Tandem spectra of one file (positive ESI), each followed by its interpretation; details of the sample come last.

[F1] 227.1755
100.112 999 C6H14N+
227.176 232 precursor
209.165 175 C12H21N2O+ (H2O lost)
55.055 69 C4H7+
83.086 65 C6H11+
217.869 54
185.096 35
171.117 35
157.101 34
217.895 33
143.085 30
199.112 30
181.101 28
171.080 27
Assignment: C12H23N2O2+; most likely C12H22N2O2 as [M+H]+. No structure assigned. A better scan would help confirm this. Estimated probability 0.74. Retention 394 s.

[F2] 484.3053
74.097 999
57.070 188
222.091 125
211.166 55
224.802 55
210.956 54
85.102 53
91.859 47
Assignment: Candidate ion formulas, none certain: C29H42NO5+ 0.70. If C29H42NO5+: main product ions: 222.091 C15H12NO+, 85.102 C6H13+, 74.097 C4H12N+, 57.070 C4H9+. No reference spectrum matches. Retention 582 s.

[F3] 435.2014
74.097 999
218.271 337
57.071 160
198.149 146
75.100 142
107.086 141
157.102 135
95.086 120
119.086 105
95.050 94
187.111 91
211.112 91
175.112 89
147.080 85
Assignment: By mass alone: 157.102 C12H13+, 147.080 C10H11O+, 119.086 C9H11+, 107.086 C8H11+, 95.086 C7H11+, 95.050 C6H7O+, 74.097 C4H12N+. Formula: undetermined. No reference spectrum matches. Retention 386 s.

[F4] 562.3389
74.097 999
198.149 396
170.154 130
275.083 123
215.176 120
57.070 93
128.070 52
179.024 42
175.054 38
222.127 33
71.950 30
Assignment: By mass alone: 170.154 C10H20NO+, 74.097 C4H12N+, 57.070 C4H9+. Formula: undetermined. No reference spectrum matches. Retention 548 s.

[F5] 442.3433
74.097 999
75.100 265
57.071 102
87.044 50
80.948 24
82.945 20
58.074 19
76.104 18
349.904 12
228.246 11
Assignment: By mass alone: 87.044 C4H7O2+, 74.097 C4H12N+. Candidate ion formulas, none certain: C27H44N3O2+ 0.15. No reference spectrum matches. Retention 628 s.

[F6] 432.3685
74.097 999 C4H12N+
219.884 195
57.070 144 C4H9+
116.909 43
144.020 41
Assignment: Best ion formula, uncertain: C24H50NO5+. Estimated probability 0.53. Retention 551 s.

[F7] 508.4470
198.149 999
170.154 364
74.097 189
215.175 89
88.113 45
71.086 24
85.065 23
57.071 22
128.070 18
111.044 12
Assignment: Candidate ion formulas, none certain: C30H58N3O3+ 0.64. If right, neutral C30H57N3O3, [M+H]+. If C30H58N3O3+: fragment formulas: 215.175 C11H23N2O2+, 198.149 C11H20NO2+, 170.154 C10H20NO+, 88.113 C5H14N+, 74.097 C4H12N+. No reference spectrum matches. Retention 660 s.

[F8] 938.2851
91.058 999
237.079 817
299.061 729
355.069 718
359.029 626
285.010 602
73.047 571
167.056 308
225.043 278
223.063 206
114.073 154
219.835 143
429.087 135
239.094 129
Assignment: Reads as siloxane background ion. Estimated probability 0.95. Retention 732 s.

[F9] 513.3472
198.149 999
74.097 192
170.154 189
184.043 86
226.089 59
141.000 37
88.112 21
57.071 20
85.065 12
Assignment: By mass alone: 170.154 C10H20NO+, 74.097 C4H12N+. Formula: undetermined. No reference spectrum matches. Retention 548 s.

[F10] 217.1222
217.124 999 precursor
171.116 453 C13H15+ (CH2O2 lost)
161.095 329
175.111 300 C12H15O+ (C2H2O lost)
189.127 286
119.085 264 C9H11+ (C5H6O2 lost)
157.101 236 C12H13+ (C2H4O2 lost)
156.093 189
147.080 185 C10H11O+ (C4H6O lost)
143.085 175
129.070 172 C10H9+ (C4H8O2 lost)
199.110 159
147.117 158 C11H15+ (C3H2O2 lost)
175.075 149
Assignment: Composition C14H17O2+; not identified further. A better scan would help confirm this. Estimated probability 0.98. Retention 579 s.

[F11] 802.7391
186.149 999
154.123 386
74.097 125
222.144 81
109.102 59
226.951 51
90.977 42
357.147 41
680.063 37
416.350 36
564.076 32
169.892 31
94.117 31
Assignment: By mass alone: 154.123 C9H16NO+, 109.102 C8H13+, 74.097 C4H12N+. Formula: undetermined. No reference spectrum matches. Retention 758 s.

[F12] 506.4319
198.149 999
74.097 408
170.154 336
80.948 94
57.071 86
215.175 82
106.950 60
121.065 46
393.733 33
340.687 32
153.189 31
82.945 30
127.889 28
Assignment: Candidate ion formulas, none certain: C30H56N3O3+ 0.70. If right, neutral C30H55N3O3, [M+H]+. If C30H56N3O3+: peaks explained: 215.175 C11H23N2O2+, 198.149 C11H20NO2+, 170.154 C10H20NO+, 121.065 C8H9O+, 74.097 C4H12N+, 57.071 C4H9+. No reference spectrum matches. Retention 642 s.

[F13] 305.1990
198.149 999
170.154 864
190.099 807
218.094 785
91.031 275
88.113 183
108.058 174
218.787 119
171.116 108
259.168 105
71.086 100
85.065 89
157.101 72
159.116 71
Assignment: By mass alone: 170.154 C10H20NO+, 88.113 C5H14N+, 85.065 C5H9O+, 71.086 C5H11+. Candidate ion formulas, none certain: C15H30ClN2O2+ 0.10. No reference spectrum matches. Retention 409 s.

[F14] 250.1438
250.144 999 precursor
218.117 384
154.086 266 C8H12NO2+ (C6H8O lost)
190.123 142 C12H16NO+ (C2H4O2 lost)
232.134 111 C14H18NO2+ (H2O lost)
67.055 110 C5H7+
208.134 66 C12H18NO2+ (C2H2O lost)
140.071 55 C7H10NO2+
95.050 53 C6H7O+
222.111 50
124.076 49 C7H10NO+
206.081 48 C11H12NO3+ (C3H8 lost)
127.076 47 C7H11O2+
122.061 39 C7H8NO+
Assignment: Composition C14H20NO3+; not identified further. Estimated probability 1.00. Retention 469 s.

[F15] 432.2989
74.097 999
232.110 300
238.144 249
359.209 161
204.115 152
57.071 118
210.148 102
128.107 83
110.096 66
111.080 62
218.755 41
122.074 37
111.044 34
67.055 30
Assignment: By mass alone: 128.107 C7H14NO+, 111.080 C7H11O+, 110.096 C7H12N+, 74.097 C4H12N+, 57.071 C4H9+. Formula: undetermined. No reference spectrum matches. Retention 391 s.

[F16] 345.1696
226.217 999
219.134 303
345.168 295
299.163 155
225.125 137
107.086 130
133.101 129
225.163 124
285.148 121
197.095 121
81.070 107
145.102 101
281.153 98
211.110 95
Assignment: Composition C20H25O5+; not identified further. Much of the strong signal is not assigned to this ion. Retention 451 s.

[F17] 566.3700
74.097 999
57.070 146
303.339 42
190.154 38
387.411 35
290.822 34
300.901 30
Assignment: By mass alone: 74.097 C4H12N+, 57.070 C4H9+. Candidate ion formulas, none certain: C31H52NO8+ 0.09. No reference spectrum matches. Retention 573 s.

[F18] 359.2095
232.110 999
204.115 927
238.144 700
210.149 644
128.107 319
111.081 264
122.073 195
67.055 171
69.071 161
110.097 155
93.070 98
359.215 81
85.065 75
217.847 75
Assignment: By mass alone: 128.107 C7H14NO+, 111.081 C7H11O+, 110.097 C7H12N+, 93.070 C7H9+, 85.065 C5H9O+, 69.071 C5H9+. Formula: undetermined. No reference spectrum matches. Retention 391 s.

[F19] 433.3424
198.149 999 C11H20NO2+
219.174 591 C15H23O+
215.175 294 C11H23N2O2+
170.153 226
57.071 116 C4H9+
74.097 80 C4H12N+
128.071 65 C6H10NO2+
303.313 58
71.086 56 C5H11+
303.347 46
328.706 44
417.066 43
338.116 41
363.958 38
Assignment: C26H45N2O3+; most likely C26H44N2O3 as [M+H]+. No structure assigned. Estimated probability 0.81. Retention 624 s.

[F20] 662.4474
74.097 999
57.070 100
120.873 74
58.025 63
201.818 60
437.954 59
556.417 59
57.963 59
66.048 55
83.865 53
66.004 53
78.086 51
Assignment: By mass alone: 74.097 C4H12N+, 57.070 C4H9+. Candidate ion formulas, none certain: C34H64NO11+ 0.15. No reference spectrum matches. Retention 492 s.

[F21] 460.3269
74.097 999
89.060 169
121.065 138 C8H9O+
57.071 126 C4H9+
133.086 69
165.091 64 C10H13O2+
175.112 63 C12H15O+
129.127 60 C8H17O+
69.071 57 C5H9+
133.065 45 C9H9O+
275.201 44
111.117 42 C8H15+
93.070 38
423.876 33
Assignment: Best ion formula, uncertain: C24H46NO7+. Estimated probability 0.69. Retention 473 s.

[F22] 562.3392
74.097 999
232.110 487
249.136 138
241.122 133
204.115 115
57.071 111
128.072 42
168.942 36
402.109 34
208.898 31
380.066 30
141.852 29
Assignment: By mass alone: 74.097 C4H12N+. Candidate ion formulas, none certain: C31H48NO8+ 0.08. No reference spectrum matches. Retention 509 s.

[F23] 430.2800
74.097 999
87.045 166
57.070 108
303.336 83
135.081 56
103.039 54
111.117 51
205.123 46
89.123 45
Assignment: Candidate ion formulas, none certain: C22H40NO7+ 0.87. If C22H40NO7+: peaks explained: 205.123 C13H17O2+, 135.081 C9H11O+, 111.117 C8H15+, 103.039 C4H7O3+, 87.045 C4H7O2+, 74.097 C4H12N+, 57.070 C4H9+. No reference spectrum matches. Retention 482 s.

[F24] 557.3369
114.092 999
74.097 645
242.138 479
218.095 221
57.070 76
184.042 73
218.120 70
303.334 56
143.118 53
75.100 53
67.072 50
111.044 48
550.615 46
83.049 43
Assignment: By mass alone: 143.118 C7H15N2O+, 114.092 C6H12NO+, 74.097 C4H12N+, 57.070 C4H9+. Formula: undetermined. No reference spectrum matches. Retention 429 s.

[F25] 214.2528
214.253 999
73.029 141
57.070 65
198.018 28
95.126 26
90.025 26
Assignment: Composition C14H32N+; not identified further. Retention 711 s.

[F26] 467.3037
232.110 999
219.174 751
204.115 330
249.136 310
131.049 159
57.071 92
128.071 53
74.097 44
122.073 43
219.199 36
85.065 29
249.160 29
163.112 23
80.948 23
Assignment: By mass alone: 131.049 C9H7O+, 128.071 C6H10NO2+. Formula: undetermined. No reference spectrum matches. Retention 618 s.

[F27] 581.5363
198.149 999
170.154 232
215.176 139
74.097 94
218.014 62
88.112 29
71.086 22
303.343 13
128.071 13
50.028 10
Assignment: Candidate ion formulas, none certain: C34H69N4O3+ 0.69. If right, neutral C34H68N4O3, [M+H]+. If C34H69N4O3+: assigned ions: 215.176 C11H23N2O2+, 198.149 C11H20NO2+, 170.154 C10H20NO+, 74.097 C4H12N+. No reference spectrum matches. Retention 661 s.

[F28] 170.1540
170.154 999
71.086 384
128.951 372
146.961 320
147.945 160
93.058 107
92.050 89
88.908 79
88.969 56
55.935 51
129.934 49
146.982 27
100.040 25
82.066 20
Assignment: Best ion formula, uncertain: C10H20NO+. Possibly formed in the source. Retention 547 s.

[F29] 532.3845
74.097 999
57.071 119 C4H9+
221.135 105
221.158 88
Assignment: Best ion formula, uncertain: C28H54NO8+. A better scan would help confirm this. Estimated probability 0.74. Retention 576 s.

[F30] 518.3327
74.097 999
103.039 163 C4H7O3+
57.071 116 C4H9+
87.044 93 C4H7O2+
121.065 72 C8H9O+
221.809 63
89.060 55 C4H9O2+
221.785 47
131.070 40 C6H11O3+
69.071 35
189.126 34
255.013 33
92.862 33
135.080 33
Assignment: Best ion formula, uncertain: C26H48NO9+. Estimated probability 0.66. Retention 488 s.

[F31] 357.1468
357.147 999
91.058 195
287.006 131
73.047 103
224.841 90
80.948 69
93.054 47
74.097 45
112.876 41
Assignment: By mass alone: 93.054 C3H9O3+, 74.097 C4H12N+. Formula: undetermined. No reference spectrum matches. Retention 688 s.

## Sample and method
Source given for the study: environmental samples
Instrument: Q Exactive
Sample metadata: method: LC-MS/MS positive mode, Q Exactive; setting: shipboard incubation experiment; material: seawater dissolved organic matter (PPL extract)
Data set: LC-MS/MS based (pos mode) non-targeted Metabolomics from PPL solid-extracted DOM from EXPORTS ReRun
Keywords: dom, EXPORTS, Marine Metabolomics
Accession: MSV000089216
